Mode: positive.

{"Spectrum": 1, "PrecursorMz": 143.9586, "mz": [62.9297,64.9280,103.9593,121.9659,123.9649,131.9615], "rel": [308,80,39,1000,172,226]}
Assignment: Likely inorganic or metal-containing ion. (p = 0.80). Retention 12.6 min.

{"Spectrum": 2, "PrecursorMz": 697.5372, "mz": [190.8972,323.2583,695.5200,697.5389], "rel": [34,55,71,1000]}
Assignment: Best ion formula, uncertain: C42H74NaO6+. Another ion of the same compound would help confirm this. Retention 10.4 min.

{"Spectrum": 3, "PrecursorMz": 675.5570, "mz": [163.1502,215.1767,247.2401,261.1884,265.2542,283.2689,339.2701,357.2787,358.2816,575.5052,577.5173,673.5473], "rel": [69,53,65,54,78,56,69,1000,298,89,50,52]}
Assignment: C42H75O6+; most likely C42H74O6 as [M+H]+. No structure assigned. (p = 0.85). Retention 10.3 min.
Candidates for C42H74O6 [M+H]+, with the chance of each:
  CCCCCCC(O)CCCCCCCCCCC(=O)OC1CCC2(C)C(CCC3C2CC(O)C2(C)C(C(C)CCC(=O)O)CCC32)C1 (in silico) (0.08)
  CCCCCCC(O)CCCCCCCCCCC(=O)OC1CCC2(C)C(C1)CC(O)C1C2CCC2(C)C(C(C)CCC(=O)O)CCC12 (in silico) (0.06)
  something else (0.86)
Assigned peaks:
  575.5052 = C37H67O4+
  357.2787 = C24H37O2+

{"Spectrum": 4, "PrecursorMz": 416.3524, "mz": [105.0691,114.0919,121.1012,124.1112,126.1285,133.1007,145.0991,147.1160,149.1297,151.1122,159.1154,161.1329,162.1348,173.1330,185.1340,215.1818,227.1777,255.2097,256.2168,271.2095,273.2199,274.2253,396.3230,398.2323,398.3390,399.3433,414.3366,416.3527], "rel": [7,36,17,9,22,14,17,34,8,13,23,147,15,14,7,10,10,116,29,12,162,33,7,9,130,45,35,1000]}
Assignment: Ion formula C27H46NO2+; adduct and structure open. A better scan would help confirm this. Retention 5.5 min.

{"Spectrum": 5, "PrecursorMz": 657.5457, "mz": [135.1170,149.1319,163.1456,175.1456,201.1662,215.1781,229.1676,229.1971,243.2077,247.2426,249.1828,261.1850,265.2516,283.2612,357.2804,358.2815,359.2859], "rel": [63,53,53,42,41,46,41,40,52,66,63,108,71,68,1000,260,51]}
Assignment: Best ion formula, uncertain: C42H73O5+. Another ion of the same compound would help confirm this. (p = 0.85). Retention 10.2 min.
Assigned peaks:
  357.2804 = C24H37O2+
  261.1850 = C17H25O2+
  247.2426 = C18H31+
  149.1319 = C11H17+
  135.1170 = C10H15+

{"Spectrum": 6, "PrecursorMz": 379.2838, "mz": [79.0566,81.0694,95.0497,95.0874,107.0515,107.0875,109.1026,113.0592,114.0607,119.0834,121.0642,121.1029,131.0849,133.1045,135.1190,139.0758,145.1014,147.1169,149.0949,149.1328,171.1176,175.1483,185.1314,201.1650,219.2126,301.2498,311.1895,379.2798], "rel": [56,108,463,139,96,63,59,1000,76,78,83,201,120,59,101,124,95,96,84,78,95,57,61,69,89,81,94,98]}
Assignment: Best ion formula, uncertain: C23H39O4+. (p = 0.71). Retention 8.4 min.
Candidates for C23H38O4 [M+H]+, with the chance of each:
  Persenone A, CCCCCC=CCC=CCCCCCC=CC(=O)CC(O)COC(C)=O (0.49)
  something else (0.51)
Assigned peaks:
  201.1650 = C15H21+
  175.1483 = C13H19+
  171.1176 = C13H15+
  149.1328 = C11H17+
  147.1169 = C11H15+
  145.1014 = C11H13+
  139.0758 = C8H11O2+
  131.0849 = C10H11+
  121.0642 = C8H9O+
  113.0592 = C6H9O2+
  95.0497 = C6H7O+
  81.0694 = C6H9+

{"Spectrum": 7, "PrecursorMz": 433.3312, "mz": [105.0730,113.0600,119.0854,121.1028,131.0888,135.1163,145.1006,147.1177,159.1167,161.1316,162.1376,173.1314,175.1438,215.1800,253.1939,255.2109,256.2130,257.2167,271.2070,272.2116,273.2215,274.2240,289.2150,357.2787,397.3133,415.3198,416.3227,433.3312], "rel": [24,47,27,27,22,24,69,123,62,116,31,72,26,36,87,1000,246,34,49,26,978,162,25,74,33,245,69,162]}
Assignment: Tentatively Barbourgenin, CC1C2C(CC3C4CCC5CC(O)CCC5(C)C4CCC32C)OC12CCC(CO)CO2 or a related isomer (C27H44O4, [M+H]+). (p = 0.50). Retention 7.6 min.
Assigned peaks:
  433.3312 = C27H45O4+ precursor
  415.3198 = C27H43O3+
  357.2787 = C24H37O2+
  273.2215 = C19H29O+
  271.2070 = C19H27O+
  255.2109 = C19H27+
  159.1167 = C12H15+
  147.1177 = C11H15+
  145.1006 = C11H13+
  113.0600 = C6H9O2+

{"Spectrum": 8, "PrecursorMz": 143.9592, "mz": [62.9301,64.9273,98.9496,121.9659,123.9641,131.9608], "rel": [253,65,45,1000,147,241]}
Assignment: Likely inorganic or metal-containing ion. (p = 0.80). Retention 12.4 min.

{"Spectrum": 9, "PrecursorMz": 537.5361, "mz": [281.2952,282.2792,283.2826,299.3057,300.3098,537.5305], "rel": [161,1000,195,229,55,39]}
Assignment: Tentatively N-[2-(hexadecanoylamino)ethyl]hexadecanamide, CCCCCCCCCCCCCCCC(=O)NCCNC(=O)CCCCCCCCCCCCCCC or a related isomer (C34H68N2O2, [M+H]+). Class: Fatty Acyls. (p = 0.68). Retention 12.0 min.
Candidates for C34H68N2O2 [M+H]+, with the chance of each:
  N-[2-(hexadecanoylamino)ethyl]hexadecanamide, CCCCCCCCCCCCCCCC(=O)NCCNC(=O)CCCCCCCCCCCCCCC (0.68)
  something else (0.32)
Assigned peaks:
  537.5305 = C34H69N2O2+ precursor
  299.3057 = C18H39N2O+
  282.2792 = C18H36NO+
  281.2952 = C18H37N2+

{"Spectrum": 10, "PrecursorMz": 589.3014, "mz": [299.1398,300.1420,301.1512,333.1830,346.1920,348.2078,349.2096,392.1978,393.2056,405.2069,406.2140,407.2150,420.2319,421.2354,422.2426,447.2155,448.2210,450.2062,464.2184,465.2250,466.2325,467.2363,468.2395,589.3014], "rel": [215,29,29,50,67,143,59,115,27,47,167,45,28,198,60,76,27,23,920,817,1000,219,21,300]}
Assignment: C33H41N4O6+; most likely C33H40N4O6 as [M+H]+. No structure assigned. Class: Tetrapyrroles and derivatives. (p = 0.87). Retention 5.1 min.
Candidates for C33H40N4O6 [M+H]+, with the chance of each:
  CC=C1C(=CC2=NC(=Cc3[nH]c(CC4NC(=O)C(CC)=C4C)c(C)c3CCC(=O)O)C(CCC(=O)O)=C2C)NC(=O)C1C (in silico) (0.13)
  something else (0.87)
Assigned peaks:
  589.3014 = C33H41N4O6+ precursor
  465.2250 = C26H31N3O5+•
  464.2184 = C26H30N3O5+
  421.2354 = C22H33N2O6+
  406.2140 = C24H28N3O3+
  405.2069 = C26H29O4+
  392.1978 = C23H26N3O3+
  348.2078 = C22H26N3O+
  346.1920 = C22H24N3O+
  299.1398 = C17H19N2O3+

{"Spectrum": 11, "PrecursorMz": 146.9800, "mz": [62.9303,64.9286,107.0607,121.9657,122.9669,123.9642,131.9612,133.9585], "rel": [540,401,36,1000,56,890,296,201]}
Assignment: Likely inorganic or metal-containing ion. (p = 0.80). Retention 13.1 min.

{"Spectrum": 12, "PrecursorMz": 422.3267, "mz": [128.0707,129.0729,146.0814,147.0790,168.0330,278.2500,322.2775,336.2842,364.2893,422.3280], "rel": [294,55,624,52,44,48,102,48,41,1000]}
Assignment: Best ion formula, uncertain: C25H44NO4+. A better scan would help confirm this. (p = 0.71). Retention 6.3 min.
Assigned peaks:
  422.3280 = C25H44NO4+ precursor
  146.0814 = C6H12NO3+
  128.0707 = C6H10NO2+

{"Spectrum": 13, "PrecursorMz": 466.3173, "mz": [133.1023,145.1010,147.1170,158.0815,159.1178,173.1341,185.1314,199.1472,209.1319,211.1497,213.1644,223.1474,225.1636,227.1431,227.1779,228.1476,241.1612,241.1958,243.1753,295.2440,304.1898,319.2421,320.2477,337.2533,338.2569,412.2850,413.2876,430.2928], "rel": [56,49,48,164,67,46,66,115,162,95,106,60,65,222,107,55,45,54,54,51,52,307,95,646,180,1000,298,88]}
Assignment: [M+H]+ of C26H43NO6, probably glycocholic acid, CC(CCC(=O)NCC(=O)O)C1CCC2C3C(O)CC4CC(O)CCC4(C)C3CC(O)C12C. (p = 0.89). Retention 5.3 min.
Candidates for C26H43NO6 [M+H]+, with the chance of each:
  glycocholic acid, CC(CCC(=O)NCC(=O)O)C1CCC2C3C(O)CC4CC(O)CCC4(C)C3CC(O)C12C (0.89)
  something else (0.11)
Assigned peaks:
  412.2850 = C26H38NO3+
  337.2533 = C24H33O+
  319.2421 = C24H31+
  243.1753 = C17H23O+
  241.1958 = C18H25+
  227.1431 = C16H19O+
  225.1636 = C17H21+
  213.1644 = C16H21+
  209.1319 = C16H17+
  159.1178 = C12H15+
  158.0815 = C7H12NO3+ (piece *C(C)CCC(=O)NCC(=O)O)
  147.1170 = C11H15+
  145.1010 = C11H13+
  133.1023 = C10H13+

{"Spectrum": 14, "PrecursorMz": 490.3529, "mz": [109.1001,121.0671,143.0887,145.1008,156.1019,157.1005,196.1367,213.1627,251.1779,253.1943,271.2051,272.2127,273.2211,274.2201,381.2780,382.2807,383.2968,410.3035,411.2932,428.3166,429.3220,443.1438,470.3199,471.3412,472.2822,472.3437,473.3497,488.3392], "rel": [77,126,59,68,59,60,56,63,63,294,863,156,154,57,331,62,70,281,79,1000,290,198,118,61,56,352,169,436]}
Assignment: Best ion formula, uncertain: C29H48NO5+. Class: Steroids and steroid derivatives. (p = 0.75). Retention 5.0 min.
Assigned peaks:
  472.3437 = C29H46NO4+
  428.3166 = C27H42NO3+
  410.3035 = C24H42O5+•
  381.2780 = C26H37O2+
  273.2211 = C19H29O+
  271.2051 = C19H27O+
  157.1005 = C12H13+
  156.1019 = C8H14NO2+
  145.1008 = C11H13+

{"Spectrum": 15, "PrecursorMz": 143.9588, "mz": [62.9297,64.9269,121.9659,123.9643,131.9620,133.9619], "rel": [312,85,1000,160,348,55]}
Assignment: Likely inorganic or metal-containing ion. (p = 0.80). Retention 12.4 min.

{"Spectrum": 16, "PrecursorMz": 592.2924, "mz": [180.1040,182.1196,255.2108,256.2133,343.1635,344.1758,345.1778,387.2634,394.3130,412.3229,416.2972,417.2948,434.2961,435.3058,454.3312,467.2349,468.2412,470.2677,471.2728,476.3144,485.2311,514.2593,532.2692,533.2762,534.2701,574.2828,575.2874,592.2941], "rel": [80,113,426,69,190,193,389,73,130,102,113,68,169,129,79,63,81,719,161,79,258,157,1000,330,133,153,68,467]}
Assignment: C29H47NNaO8S+; most likely C29H47NO8S as [M+Na]+. No structure assigned. A better scan would help confirm this. (p = 0.78). Retention 5.0 min.
Assigned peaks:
  592.2941 = C29H47NNaO8S+ precursor
  574.2828 = C29H45NNaO7S+
  532.2692 = C27H43NNaO6S+
  514.2593 = C27H41NNaO5S+
  454.3312 = C27H45NNaO3+
  412.3229 = C27H42NO2+
  345.1778 = C16H27NO7+•
  343.1635 = C16H25NO7+•
  255.2108 = C19H27+

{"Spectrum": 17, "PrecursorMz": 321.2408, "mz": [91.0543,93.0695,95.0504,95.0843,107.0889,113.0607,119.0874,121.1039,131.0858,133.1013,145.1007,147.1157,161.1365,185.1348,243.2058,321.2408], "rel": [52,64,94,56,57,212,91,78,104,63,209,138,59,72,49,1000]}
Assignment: [M+Na]+ of C18H34O3; best candidate, uncertain: 10-Oxooctadecanoic acid, CCCCCCCCC(=O)CCCCCCCCC(=O)O. Another ion of the same compound would help confirm this. (p = 0.59). Retention 7.9 min.
Assigned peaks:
  321.2408 = C18H34NaO3+ precursor
  145.1007 = C11H13+
  133.1013 = C10H13+
  131.0858 = C10H11+
  113.0607 = C6H9O2+
  93.0695 = C7H9+
  91.0543 = C7H7+

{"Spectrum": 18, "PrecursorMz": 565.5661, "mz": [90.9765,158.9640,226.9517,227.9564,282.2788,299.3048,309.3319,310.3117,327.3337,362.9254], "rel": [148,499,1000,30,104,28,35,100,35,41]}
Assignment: Best ion formula, uncertain: C36H73N2O2+. Much of the strong signal is not assigned to this ion. Retention 13.1 min.

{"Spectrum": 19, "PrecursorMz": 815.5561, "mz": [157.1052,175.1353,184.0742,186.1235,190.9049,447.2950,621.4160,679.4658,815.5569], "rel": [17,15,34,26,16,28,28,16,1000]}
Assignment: Best ion formula, uncertain: C43H80N2O10P+. (p = 0.66). Retention 10.3 min.
Assigned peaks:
  815.5569 = C43H80N2O10P+ precursor
  679.4658 = C34H68N2O9P+
  621.4160 = C35H60NO6P+•
  184.0742 = C5H15NO4P+

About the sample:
Source given for the study: food metagenome
Instrument: maXis
Study design: Demo dataset of untargeted metabolomics of food and stool samples extracted in ethanol following FoodOmics protocols.
Sample: method: C18 RP-UHPLC, positive mode, Bruker maXis Impact; extract: ethanol
Title: Metabolomics2018 demo data
